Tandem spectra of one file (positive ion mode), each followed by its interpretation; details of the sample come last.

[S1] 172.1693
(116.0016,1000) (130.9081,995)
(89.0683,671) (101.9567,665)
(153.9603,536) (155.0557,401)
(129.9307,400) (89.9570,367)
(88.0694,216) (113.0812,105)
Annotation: Ion formula probably C10H22NO+. Some main peaks are unassigned, so the spectrum may be mixed. Observed at 76.7 min. Collision energy 35.

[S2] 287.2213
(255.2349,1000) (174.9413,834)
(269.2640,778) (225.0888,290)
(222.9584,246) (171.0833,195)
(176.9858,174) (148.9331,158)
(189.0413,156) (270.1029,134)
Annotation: Ion formula probably C16H31O4+. Some main peaks are unassigned, so the spectrum may be mixed. Observed at 71.2 min. Collision energy 35.

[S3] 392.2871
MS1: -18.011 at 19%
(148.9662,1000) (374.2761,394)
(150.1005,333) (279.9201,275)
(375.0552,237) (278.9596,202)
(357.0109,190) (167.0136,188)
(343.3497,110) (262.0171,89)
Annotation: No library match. No formula scored well. Precursor loses H2O to 374.2761. Observed at 79.1 min. Collision energy 35.

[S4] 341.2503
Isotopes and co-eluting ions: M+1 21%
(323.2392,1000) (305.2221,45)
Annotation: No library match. Tentative formulas, best first: C20H37O2S+ 0.18. Precursor loses H2O to 323.2392. Observed at 68.5 min. Collision energy 35.

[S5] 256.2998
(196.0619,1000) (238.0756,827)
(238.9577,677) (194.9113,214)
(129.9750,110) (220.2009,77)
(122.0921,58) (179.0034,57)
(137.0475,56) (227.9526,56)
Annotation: Ion formula probably C17H38N+. Some main peaks are unassigned, so the spectrum may be mixed. Observed at 71.3 min. Collision energy 35.

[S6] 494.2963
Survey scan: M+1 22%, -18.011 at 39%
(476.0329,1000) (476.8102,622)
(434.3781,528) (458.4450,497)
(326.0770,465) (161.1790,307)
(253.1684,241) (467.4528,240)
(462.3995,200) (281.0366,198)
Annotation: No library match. No formula scored well. Observed at 75.9 min. Collision energy 35.

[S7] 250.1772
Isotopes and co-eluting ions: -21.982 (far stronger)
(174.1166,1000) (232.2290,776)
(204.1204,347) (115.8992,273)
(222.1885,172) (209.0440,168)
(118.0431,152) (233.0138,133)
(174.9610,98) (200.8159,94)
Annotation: Ion formula probably C13H25NNaO2+. This ion alone may not settle the call. Some main peaks are unassigned, so the spectrum may be mixed. Observed at 70.5 min. Collision energy 35.

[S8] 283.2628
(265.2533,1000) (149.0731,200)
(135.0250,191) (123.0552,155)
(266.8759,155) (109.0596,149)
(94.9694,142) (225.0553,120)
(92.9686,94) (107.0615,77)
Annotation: Ion C18H35O2+, likely [M+H]+ of C18H34O2; structure open. Some main peaks are unassigned, so the spectrum may be mixed. Observed at 89.9 min. Collision energy 35.

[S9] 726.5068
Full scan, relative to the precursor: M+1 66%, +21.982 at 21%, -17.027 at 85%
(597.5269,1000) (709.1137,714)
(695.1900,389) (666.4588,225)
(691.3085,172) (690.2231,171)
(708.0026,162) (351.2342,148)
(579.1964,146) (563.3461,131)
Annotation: Ion formula probably C40H73NO8P+. Some main peaks are unassigned, so the spectrum may be mixed. Observed at 89.8 min. Collision energy 35.

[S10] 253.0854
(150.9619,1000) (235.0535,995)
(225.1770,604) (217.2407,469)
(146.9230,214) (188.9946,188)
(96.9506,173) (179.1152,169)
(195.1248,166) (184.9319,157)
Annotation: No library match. No formula scored well. Observed at 90.0 min. Collision energy 35.

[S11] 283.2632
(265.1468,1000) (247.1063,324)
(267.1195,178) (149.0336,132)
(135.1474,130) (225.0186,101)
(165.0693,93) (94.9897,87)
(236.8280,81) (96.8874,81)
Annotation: Ion formula probably C18H35O2+. Some main peaks are unassigned, so the spectrum may be mixed. Observed at 82.5 min. Collision energy 35.

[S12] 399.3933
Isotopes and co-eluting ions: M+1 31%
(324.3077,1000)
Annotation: Ion formula probably C24H51N2O2+. A better scan would help confirm this. Some main peaks are unassigned, so the spectrum may be mixed. Observed at 77.3 min. Collision energy 35.

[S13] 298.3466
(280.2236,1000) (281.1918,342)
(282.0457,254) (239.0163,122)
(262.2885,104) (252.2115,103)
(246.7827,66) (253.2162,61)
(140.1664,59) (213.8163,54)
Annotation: Ion formula probably C20H44N+. Some main peaks are unassigned, so the spectrum may be mixed. Observed at 78.6 min. Collision energy 35.

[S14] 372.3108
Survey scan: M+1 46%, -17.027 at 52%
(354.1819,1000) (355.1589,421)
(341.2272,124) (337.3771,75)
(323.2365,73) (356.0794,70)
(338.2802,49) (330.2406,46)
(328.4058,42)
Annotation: Ion formula probably C21H42NO4+. Some main peaks are unassigned, so the spectrum may be mixed. Observed at 90.9 min. Collision energy 35.

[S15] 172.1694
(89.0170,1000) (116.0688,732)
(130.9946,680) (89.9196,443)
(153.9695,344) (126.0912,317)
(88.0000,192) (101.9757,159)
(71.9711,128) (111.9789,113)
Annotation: Ion formula probably C10H22NO+. Some main peaks are unassigned, so the spectrum may be mixed. The spectrum may be mixed. Observed at 83.4 min. Collision energy 35.

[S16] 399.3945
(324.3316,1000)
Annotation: Ion formula probably C24H51N2O2+. Some main peaks are unassigned, so the spectrum may be mixed. Observed at 77.3 min. Collision energy 35.

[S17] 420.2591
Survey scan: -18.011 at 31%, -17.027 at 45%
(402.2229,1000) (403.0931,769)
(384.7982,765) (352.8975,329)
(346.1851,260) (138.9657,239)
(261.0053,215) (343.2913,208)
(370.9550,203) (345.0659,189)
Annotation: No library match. No formula scored well. Observed at 77.0 min. Collision energy 35.

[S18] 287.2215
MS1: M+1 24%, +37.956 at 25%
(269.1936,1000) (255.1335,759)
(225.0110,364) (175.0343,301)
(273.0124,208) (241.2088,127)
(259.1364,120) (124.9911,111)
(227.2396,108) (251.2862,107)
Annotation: Ion formula probably C16H31O4+. Some main peaks are unassigned, so the spectrum may be mixed. Observed at 76.5 min. Collision energy 35.

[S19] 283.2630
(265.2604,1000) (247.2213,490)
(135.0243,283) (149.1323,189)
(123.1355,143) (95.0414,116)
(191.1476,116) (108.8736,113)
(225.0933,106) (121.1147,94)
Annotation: Ion formula probably C18H35O2+. Some main peaks are unassigned, so the spectrum may be mixed. Observed at 89.2 min. Collision energy 35.

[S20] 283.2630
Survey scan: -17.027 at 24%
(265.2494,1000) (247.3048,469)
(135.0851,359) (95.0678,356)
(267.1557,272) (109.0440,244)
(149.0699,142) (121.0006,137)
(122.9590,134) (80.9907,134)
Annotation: Ion formula probably C18H35O2+. Some main peaks are unassigned, so the spectrum may be mixed. Observed at 77.2 min. Collision energy 35.

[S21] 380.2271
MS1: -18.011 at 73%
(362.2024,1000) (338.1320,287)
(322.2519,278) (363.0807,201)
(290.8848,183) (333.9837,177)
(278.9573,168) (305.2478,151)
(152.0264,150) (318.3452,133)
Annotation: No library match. No formula scored well. Observed at 88.7 min. Collision energy 35.

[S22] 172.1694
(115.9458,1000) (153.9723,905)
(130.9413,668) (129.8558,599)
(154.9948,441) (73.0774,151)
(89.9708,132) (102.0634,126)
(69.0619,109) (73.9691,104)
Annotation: Ion formula probably C10H22NO+. Some main peaks are unassigned, so the spectrum may be mixed. Observed at 88.2 min. Collision energy 35.

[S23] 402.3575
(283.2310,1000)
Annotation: Ion formula probably C23H48NO4+. Some main peaks are unassigned, so the spectrum may be mixed. Observed at 75.2 min. Collision energy 35.

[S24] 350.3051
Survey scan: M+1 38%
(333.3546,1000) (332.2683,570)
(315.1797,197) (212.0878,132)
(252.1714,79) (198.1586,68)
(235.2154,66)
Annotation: Ion formula probably C22H40NO2+. Some main peaks are unassigned, so the spectrum may be mixed. Observed at 85.8 min. Collision energy 35.

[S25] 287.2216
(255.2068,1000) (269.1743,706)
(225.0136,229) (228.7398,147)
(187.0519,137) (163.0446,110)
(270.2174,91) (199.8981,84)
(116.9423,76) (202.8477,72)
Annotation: Ion formula probably C16H31O4+. Some main peaks are unassigned, so the spectrum may be mixed. Observed at 81.4 min. Collision energy 35.

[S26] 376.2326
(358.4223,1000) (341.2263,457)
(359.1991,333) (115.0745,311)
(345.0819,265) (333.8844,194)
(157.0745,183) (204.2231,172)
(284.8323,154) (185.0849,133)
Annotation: Ion formula probably C18H34NO7+. The call may need more than this one scan. Some main peaks are unassigned, so the spectrum may be mixed. The spectrum may be mixed. Observed at 74.4 min. Collision energy 35.

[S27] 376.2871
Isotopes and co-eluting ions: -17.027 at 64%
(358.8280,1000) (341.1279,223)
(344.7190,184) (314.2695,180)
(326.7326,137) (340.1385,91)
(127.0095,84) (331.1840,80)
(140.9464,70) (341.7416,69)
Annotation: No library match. No formula scored well. Observed at 89.1 min. Collision energy 35.

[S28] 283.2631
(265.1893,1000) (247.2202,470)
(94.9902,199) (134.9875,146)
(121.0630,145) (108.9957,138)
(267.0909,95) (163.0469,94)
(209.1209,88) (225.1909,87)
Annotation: Ion formula probably C18H35O2+. Some main peaks are unassigned, so the spectrum may be mixed. Observed at 94.2 min. Collision energy 35.

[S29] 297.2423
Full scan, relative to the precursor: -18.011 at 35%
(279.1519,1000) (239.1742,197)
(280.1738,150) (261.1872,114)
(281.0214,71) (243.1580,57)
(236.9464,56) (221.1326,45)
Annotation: Ion formula probably C18H33O3+. This ion alone may not settle the call. Some main peaks are unassigned, so the spectrum may be mixed. Observed at 88.1 min. Collision energy 35.

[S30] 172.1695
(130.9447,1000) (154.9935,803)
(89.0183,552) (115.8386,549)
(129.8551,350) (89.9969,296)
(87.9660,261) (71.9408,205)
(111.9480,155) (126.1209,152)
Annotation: Ion formula probably C10H22NO+. Some main peaks are unassigned, so the spectrum may be mixed. The spectrum may be mixed. Observed at 85.9 min. Collision energy 35.

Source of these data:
Acquired on: LTQ-FT (Thermo Fisher Scientific)
Sample metadata: blank injection
Study: LC-MS analysis of parsley
